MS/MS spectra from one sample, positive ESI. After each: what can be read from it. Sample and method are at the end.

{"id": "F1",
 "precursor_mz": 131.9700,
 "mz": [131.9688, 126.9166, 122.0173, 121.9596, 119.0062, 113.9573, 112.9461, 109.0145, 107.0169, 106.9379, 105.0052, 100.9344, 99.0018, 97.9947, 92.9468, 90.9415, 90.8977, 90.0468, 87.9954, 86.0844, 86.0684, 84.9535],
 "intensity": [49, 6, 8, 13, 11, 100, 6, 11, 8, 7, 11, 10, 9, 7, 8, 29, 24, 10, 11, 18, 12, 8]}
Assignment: Likely inorganic or metal-containing ion. tR 605 s.

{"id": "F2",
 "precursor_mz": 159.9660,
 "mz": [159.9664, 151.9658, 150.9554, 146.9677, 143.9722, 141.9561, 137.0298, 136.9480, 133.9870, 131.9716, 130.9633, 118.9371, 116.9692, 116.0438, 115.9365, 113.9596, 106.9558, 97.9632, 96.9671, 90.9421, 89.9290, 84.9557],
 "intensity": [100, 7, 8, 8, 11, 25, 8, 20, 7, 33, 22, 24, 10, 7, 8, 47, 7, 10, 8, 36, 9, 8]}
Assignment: Likely inorganic or metal-containing ion. This scan alone may not settle the call. tR 605 s.

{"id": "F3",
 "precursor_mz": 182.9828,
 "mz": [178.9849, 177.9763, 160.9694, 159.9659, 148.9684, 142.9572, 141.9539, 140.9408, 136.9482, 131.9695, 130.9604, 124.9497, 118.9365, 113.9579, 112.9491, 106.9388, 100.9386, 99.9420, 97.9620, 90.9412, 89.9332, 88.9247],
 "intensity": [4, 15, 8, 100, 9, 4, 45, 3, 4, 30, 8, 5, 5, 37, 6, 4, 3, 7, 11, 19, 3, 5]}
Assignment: Likely inorganic or metal-containing ion. tR 605 s.

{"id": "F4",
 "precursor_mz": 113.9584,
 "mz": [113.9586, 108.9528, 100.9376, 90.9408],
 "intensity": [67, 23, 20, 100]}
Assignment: Likely inorganic or metal-containing ion. tR 606 s.

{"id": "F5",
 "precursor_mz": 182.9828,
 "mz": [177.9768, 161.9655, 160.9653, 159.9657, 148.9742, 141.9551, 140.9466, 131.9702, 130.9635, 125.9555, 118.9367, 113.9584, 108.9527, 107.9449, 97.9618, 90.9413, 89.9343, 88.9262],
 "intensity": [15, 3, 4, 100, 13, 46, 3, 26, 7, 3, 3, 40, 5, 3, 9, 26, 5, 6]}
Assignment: Likely inorganic or metal-containing ion. tR 606 s.

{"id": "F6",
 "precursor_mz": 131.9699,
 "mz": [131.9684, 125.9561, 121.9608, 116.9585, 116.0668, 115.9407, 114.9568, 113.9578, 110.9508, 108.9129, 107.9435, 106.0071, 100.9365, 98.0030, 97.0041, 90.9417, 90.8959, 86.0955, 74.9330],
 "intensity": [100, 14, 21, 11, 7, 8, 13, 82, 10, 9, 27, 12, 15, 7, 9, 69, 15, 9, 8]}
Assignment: Likely inorganic or metal-containing ion. tR 606 s.

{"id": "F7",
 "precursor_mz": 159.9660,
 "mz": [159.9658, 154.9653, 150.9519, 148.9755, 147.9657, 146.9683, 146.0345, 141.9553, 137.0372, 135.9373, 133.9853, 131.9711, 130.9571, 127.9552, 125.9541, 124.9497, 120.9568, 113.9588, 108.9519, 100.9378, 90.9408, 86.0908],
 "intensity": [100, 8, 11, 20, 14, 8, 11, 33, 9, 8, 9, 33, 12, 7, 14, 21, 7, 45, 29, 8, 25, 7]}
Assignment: Likely inorganic or metal-containing ion. This scan alone may not settle the call. tR 606 s.

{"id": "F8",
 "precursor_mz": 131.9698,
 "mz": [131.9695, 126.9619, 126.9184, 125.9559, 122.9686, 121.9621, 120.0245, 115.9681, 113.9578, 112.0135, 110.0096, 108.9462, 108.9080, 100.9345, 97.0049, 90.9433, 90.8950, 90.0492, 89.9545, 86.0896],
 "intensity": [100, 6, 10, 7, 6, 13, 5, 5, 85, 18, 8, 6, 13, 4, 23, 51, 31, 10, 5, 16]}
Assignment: Likely inorganic or metal-containing ion. tR 607 s.

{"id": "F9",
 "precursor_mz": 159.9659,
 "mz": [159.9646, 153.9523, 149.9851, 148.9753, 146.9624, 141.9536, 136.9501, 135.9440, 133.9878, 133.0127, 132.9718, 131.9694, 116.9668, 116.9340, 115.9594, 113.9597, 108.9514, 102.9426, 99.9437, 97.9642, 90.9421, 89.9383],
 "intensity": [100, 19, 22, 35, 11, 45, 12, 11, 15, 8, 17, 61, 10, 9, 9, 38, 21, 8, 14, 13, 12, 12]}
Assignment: Losses from the precursor: CH2O2 to 113.9597, C2H4O2 to 99.9437. tR 607 s.

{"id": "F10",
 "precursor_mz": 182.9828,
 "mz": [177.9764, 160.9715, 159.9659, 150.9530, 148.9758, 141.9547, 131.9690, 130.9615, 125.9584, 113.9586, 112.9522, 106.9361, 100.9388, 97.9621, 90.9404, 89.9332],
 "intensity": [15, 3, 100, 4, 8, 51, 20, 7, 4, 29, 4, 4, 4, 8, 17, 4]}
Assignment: Likely inorganic or metal-containing ion. tR 607 s.

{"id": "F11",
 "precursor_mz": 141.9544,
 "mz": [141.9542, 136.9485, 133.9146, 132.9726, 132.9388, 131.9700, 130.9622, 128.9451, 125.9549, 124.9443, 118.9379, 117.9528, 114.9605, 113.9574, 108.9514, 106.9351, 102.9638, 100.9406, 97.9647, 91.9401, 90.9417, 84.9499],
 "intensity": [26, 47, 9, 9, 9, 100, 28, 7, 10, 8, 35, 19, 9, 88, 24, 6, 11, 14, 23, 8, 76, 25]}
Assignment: Likely inorganic or metal-containing ion. tR 607 s.

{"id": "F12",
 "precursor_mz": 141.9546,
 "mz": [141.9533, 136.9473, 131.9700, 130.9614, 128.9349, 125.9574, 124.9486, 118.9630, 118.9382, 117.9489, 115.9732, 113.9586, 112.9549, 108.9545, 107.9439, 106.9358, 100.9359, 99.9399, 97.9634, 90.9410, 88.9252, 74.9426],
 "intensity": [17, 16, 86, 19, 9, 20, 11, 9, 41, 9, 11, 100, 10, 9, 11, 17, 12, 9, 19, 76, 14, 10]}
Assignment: Likely inorganic or metal-containing ion. tR 608 s.

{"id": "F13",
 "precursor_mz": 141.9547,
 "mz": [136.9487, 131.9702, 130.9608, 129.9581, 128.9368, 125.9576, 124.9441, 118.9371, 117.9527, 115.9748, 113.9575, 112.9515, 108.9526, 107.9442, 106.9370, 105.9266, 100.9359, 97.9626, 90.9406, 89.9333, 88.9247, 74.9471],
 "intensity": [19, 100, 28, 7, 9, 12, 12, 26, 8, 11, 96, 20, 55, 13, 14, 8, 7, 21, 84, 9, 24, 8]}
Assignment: Likely inorganic or metal-containing ion. tR 609 s.

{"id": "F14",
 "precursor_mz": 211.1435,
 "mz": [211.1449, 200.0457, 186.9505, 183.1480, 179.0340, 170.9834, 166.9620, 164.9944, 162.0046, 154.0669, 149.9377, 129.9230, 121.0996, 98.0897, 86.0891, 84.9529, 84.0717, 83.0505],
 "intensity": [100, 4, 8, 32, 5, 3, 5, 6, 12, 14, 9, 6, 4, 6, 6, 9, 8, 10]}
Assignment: Ion C11H19N2O2+, likely [M+H]+ of C11H18N2O2; structure open. tR 612 s.

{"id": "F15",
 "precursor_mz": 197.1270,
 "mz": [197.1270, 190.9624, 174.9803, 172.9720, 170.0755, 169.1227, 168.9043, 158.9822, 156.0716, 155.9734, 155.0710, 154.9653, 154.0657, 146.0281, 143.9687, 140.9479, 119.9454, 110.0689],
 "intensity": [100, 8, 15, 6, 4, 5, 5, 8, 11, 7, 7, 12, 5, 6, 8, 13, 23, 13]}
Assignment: Best ion formula, uncertain: C10H17N2O2+. This scan alone may not settle the call. tR 612 s.

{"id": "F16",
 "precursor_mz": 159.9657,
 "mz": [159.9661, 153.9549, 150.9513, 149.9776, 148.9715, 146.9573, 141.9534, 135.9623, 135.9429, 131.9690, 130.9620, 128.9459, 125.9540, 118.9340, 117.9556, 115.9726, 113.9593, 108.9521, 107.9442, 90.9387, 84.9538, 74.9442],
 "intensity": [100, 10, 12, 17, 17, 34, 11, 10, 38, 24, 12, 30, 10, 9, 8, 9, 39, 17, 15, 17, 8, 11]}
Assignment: Losses from the precursor: C2H2O to 117.9556, CH2O2 to 113.9593. tR 612 s.

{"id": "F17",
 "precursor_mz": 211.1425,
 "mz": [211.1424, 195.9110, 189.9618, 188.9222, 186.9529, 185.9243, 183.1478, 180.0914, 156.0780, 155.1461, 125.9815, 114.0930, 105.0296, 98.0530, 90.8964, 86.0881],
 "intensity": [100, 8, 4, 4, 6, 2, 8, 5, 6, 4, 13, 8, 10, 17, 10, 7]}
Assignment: Best ion formula, uncertain: C11H19N2O2+. This scan alone may not settle the call. tR 613 s.

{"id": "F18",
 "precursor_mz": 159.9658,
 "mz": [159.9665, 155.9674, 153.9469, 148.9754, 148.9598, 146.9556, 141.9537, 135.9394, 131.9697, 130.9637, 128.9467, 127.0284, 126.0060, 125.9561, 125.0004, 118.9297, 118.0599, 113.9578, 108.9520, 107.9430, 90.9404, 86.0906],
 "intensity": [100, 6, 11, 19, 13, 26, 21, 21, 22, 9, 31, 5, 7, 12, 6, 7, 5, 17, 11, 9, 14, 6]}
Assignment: Likely inorganic or metal-containing ion. This scan alone may not settle the call. tR 614 s.

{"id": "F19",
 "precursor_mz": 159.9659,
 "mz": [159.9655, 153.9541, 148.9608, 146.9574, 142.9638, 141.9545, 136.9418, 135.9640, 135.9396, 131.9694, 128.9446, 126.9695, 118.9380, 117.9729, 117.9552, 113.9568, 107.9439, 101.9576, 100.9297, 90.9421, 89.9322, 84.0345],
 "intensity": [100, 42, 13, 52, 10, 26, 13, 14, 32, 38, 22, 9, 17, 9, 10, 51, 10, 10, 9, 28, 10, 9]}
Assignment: Likely inorganic or metal-containing ion. This scan alone may not settle the call. tR 615 s.

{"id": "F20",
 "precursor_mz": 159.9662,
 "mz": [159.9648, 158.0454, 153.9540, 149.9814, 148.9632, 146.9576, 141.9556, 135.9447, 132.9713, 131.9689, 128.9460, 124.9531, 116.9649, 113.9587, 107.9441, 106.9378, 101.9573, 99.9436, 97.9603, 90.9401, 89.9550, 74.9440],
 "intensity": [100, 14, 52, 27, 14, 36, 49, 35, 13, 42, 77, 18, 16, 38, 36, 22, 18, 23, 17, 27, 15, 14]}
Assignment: Likely inorganic or metal-containing ion. This scan alone may not settle the call. tR 617 s.

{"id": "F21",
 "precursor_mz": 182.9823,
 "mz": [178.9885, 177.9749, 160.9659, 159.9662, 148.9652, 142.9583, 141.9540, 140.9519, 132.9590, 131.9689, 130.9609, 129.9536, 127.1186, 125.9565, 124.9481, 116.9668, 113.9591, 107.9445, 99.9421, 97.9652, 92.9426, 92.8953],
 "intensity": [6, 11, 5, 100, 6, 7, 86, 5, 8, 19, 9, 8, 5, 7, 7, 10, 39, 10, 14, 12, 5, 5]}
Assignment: Likely inorganic or metal-containing ion. tR 629 s.

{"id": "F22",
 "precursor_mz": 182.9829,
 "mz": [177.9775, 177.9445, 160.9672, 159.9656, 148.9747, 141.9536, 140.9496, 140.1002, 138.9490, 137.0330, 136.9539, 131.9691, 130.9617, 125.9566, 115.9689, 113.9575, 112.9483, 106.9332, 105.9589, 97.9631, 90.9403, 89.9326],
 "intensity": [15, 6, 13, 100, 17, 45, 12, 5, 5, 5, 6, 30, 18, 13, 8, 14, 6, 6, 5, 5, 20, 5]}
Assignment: Likely inorganic or metal-containing ion. tR 633 s.

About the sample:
Organism listed for the study: Homo sapiens
MS platform: maXis
This injection: extract: SPE, 100% methanol elution; method: C18 reverse phase, positive ESI, maXis Impact HD; medium: tryptic soy broth; strain: Staphylococcus epidermidis NIHLM067; setting: aerobic; material: culture supernatant
Title: HMP cultures full set
Tags: bacteria, cultures, gut
Repository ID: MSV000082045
